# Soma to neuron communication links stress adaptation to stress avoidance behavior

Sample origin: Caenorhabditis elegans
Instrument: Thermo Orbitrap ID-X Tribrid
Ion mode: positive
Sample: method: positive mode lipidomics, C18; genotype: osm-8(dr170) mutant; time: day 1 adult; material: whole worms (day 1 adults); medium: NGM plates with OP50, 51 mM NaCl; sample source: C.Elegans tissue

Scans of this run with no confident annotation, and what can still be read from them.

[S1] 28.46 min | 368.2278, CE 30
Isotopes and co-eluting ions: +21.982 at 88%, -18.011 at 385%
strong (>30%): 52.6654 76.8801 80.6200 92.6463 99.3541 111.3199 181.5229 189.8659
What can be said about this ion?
The ion is C16H34NO8+. This ion alone may not settle the call. Much of the strong signal is not assigned to this ion.

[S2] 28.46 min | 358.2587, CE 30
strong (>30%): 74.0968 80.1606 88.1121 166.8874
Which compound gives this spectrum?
Main product ions: 88.1121 C5H14N+, 74.0968 C4H12N+. Tentative composition C19H36NO5+. The spectrum may be mixed.

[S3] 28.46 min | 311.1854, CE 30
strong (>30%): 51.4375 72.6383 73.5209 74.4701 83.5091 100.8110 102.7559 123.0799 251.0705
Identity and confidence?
Tentative composition C17H27O5+. This ion alone may not settle the call. Much of the strong signal is not assigned to this ion. The spectrum may be mixed.

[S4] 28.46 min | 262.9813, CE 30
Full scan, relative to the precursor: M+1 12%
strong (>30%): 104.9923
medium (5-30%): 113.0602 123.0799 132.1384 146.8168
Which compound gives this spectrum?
Not annotated.

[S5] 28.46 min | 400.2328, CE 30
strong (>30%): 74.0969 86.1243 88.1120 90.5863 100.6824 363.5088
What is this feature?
Fragment formulas: 88.1120 C5H14N+, 74.0969 C4H12N+. Tentative composition C20H34NO7+. Much of the strong signal is not assigned to this ion. The spectrum may be mixed.

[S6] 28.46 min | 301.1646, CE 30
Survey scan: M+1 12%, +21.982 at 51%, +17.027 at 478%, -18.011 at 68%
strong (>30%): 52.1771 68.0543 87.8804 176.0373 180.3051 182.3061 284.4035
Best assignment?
Tentative composition C15H25O6+. This ion alone may not settle the call. Much of the strong signal is not assigned to this ion.

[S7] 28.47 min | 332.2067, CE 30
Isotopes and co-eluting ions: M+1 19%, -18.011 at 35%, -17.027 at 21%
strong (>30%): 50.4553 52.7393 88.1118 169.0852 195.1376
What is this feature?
The ion is C16H30NO6+. A better scan would help confirm this.

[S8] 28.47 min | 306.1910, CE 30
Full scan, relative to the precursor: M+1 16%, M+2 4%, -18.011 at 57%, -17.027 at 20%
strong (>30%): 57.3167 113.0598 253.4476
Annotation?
The ion is C14H28NO6+. A better scan would help confirm this.

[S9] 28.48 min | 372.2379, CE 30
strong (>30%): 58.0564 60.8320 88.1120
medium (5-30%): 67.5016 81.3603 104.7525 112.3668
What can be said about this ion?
Tentative composition C19H34NO6+. A better scan would help confirm this. Much of the strong signal is not assigned to this ion. The spectrum may be mixed.

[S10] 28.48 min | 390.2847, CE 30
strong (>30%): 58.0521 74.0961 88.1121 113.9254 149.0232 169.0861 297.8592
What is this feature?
Tentative composition C20H40NO6+. A better scan would help confirm this. The spectrum may be mixed.

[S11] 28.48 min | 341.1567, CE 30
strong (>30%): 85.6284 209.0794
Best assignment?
Tentative composition C15H26NaO7+. This ion alone may not settle the call. The spectrum may be mixed.

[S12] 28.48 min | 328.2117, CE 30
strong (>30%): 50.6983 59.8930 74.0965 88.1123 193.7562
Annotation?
Fragment formulas: 88.1123 C5H14N+, 74.0965 C4H12N+. Tentative composition C17H30NO5+. The spectrum may be mixed.

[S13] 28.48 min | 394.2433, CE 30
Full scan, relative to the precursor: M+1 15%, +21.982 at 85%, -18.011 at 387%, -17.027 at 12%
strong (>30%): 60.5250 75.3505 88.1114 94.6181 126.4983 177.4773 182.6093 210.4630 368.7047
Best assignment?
Tentative composition C18H36NO8+. This ion alone may not settle the call. Much of the strong signal is not assigned to this ion.

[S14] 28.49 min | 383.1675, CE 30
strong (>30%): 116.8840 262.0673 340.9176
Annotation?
Tentative composition C17H28NaO8+. This ion alone may not settle the call. The spectrum may be mixed.

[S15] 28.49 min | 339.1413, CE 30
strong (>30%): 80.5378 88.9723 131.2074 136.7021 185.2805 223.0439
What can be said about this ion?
The ion is C15H24NaO7+. This ion alone may not settle the call. Much of the strong signal is not assigned to this ion. The spectrum may be mixed.
